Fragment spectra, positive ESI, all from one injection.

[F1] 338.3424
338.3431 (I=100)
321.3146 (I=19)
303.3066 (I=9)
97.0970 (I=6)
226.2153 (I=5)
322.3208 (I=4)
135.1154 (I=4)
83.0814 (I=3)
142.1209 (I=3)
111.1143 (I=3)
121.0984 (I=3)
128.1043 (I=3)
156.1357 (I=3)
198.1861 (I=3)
Likely the lipid FA 22:1 amide (C22H43NO, [M+H]+). Estimated probability 0.77. RT = 5.9 min.
Peak formulas, by exact mass: 135.1154 C10H15+; 142.1209 C8H16NO+; 198.1861 C12H24NO+; 226.2153 C14H28NO+; 321.3146 C22H41O+; 338.3431 C22H44NO+ (precursor)

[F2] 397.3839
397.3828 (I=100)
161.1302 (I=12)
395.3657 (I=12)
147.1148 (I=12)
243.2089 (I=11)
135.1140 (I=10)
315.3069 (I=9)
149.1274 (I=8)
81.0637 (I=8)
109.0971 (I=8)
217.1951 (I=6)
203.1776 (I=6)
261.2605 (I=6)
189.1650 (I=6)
Best ion formula, uncertain: C29H49+. RT = 6.0 min

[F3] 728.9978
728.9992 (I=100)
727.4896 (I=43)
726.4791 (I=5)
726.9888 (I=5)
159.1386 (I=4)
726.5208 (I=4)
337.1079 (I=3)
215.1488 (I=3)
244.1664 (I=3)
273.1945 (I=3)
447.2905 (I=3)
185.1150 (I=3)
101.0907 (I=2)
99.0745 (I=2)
By mass alone: 159.1386 C9H19O2+. RT = 6.0 min

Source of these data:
Source: Homo sapiens
Instrument: maXis
Study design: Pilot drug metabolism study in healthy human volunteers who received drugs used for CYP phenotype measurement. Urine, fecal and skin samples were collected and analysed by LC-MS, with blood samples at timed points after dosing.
Material: skin
Clinical group: healthy
Study: DrugMetabolism
Accession: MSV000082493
